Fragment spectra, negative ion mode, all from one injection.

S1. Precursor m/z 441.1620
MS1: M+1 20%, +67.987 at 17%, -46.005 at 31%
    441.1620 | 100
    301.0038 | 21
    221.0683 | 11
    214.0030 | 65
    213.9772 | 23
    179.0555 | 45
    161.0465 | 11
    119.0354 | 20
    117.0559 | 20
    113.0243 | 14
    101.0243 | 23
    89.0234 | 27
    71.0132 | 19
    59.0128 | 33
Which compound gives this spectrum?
Precursor loses C12H20O10 to 117.0559. No formula scored well. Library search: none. Eluted at 300 s. Energy setting: 40.

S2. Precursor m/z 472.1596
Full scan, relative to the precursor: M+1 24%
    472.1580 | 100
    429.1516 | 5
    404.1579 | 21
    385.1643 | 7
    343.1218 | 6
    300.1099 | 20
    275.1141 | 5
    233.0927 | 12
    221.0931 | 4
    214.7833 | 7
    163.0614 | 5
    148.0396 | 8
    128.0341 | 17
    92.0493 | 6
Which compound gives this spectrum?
Precursor loses HNCO to 429.1516. No formula scored well. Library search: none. Eluted at 300 s. Energy setting: 40.

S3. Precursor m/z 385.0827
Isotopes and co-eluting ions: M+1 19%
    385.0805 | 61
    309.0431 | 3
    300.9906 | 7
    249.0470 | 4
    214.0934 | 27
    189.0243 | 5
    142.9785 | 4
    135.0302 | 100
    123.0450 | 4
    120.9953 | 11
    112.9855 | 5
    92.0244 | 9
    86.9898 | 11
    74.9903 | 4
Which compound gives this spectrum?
Candidate ion formulas, none certain: C14H17N4O7S- (66% of fragment height). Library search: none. Eluted at 300 s. Energy setting: 40.

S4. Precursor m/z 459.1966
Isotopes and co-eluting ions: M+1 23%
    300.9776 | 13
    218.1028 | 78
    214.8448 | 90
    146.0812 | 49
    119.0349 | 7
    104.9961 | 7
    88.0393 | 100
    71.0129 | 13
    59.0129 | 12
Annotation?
No formula scored well. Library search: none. Eluted at 300 s. Energy setting: 40.

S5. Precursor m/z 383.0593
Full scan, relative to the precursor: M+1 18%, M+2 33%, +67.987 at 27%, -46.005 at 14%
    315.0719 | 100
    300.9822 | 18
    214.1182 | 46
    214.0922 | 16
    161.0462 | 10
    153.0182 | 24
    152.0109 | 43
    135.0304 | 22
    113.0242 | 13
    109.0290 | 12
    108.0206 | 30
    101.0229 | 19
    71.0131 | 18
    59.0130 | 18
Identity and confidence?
Best ion formula, uncertain: C14H16NaO11-. This ion alone may not settle the call. Eluted at 300 s. Energy setting: 40.

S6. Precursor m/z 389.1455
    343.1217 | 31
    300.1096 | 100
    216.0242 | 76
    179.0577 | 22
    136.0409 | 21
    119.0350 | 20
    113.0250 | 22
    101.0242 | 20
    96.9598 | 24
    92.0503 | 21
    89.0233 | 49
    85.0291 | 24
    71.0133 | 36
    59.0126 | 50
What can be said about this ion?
Likely formula C16H24O8 ([M+HCOO]-, ion C17H25O10-). Some main peaks are unassigned, so the spectrum may be mixed. The spectrum may be mixed. Eluted at 301 s. Energy setting: 40.

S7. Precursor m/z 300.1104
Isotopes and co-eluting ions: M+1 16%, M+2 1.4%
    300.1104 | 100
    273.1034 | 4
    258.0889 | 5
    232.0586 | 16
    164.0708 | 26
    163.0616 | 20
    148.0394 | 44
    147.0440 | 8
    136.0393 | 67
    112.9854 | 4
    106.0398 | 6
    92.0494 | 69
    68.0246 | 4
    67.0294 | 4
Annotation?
No formula scored well. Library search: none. Eluted at 301 s. Energy setting: 40.

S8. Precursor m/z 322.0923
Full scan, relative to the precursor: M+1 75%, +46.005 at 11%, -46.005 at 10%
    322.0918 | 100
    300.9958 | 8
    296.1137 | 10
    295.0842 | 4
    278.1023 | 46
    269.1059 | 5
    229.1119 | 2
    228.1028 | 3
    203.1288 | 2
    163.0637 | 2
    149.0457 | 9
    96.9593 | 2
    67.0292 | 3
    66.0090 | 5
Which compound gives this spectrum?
No formula scored well. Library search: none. Eluted at 301 s. Energy setting: 40.

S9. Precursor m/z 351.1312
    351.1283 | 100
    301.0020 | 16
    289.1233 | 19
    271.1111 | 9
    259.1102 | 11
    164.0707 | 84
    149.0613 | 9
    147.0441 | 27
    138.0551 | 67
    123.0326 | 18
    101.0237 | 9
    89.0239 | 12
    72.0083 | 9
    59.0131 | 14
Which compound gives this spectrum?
Best ion formula, uncertain: C14H23O10-. This ion alone may not settle the call. Some main peaks are unassigned, so the spectrum may be mixed. The spectrum may be mixed. Eluted at 301 s. Energy setting: 40.

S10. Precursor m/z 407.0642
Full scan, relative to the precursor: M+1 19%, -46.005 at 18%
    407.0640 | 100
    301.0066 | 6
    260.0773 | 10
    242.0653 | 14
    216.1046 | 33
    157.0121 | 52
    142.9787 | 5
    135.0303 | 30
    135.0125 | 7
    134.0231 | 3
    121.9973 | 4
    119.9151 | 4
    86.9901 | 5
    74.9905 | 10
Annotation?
No formula scored well. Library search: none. Eluted at 301 s. Energy setting: 40.

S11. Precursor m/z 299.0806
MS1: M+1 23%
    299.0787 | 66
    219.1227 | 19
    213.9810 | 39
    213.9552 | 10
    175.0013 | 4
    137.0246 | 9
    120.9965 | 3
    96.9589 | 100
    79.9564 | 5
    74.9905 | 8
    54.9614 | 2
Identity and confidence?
Best ion formula, uncertain: C10H19O8S-. Eluted at 301 s. Energy setting: 40.
Annotated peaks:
74.9905: C2H3OS-
96.9589: HO4S-
137.0246: C7H5O3- loss of C3H14O5S
219.1227: C10H19O5- loss of SO3
299.0787: C10H19O8S- (precursor)

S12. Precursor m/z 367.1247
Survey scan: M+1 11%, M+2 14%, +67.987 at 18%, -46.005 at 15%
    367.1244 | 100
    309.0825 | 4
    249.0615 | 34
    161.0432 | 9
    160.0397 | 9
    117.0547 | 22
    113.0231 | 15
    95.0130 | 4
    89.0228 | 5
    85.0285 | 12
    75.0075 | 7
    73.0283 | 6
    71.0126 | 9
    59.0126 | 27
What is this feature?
Best ion formula, uncertain: C14H23O11-. A better scan would help confirm this. Eluted at 301 s. Energy setting: 40.
Annotated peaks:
59.0126: C2H3O2-
71.0126: C3H3O2-
73.0283: C3H5O2-
75.0075: C2H3O3-
85.0285: C4H5O2-
95.0130: C5H3O2-
113.0231: C5H5O3-
117.0547: C5H9O3-
367.1244: C14H23O11- (precursor)

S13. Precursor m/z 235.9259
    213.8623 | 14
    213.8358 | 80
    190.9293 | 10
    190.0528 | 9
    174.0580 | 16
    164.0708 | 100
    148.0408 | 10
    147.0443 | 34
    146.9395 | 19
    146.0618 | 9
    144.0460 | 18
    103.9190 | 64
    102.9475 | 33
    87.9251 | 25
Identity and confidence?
Reads as inorganic or metal-containing ion. A better scan would help confirm this. Eluted at 301 s. Energy setting: 40.

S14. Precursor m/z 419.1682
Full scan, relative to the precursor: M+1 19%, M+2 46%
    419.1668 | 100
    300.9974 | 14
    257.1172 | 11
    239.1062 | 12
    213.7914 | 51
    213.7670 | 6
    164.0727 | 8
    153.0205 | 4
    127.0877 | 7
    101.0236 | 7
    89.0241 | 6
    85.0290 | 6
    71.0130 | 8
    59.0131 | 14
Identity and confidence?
No formula scored well. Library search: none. Eluted at 302 s. Energy setting: 40.

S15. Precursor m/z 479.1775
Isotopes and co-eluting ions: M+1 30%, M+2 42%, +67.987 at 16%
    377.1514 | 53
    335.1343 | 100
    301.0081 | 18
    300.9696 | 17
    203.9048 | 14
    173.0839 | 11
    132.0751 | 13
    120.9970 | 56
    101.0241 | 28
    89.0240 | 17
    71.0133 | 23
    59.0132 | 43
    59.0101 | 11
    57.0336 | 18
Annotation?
Best ion formula, uncertain: C20H31O13-. A better scan would help confirm this. Eluted at 302 s. Energy setting: 40.

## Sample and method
Organism: Triticum aestivum
MS platform: Thermo Q Exactive HF-X Orbitrap
This injection: method: negative polarity, C18; extract: 80% methanol; material: grain; strain: Zhoumai 22; chromatography: Reversed phase; Thermo Hypersil GOLD C18 (100 x 2.1mm, 1.9um); sample source: wheat grains
Title: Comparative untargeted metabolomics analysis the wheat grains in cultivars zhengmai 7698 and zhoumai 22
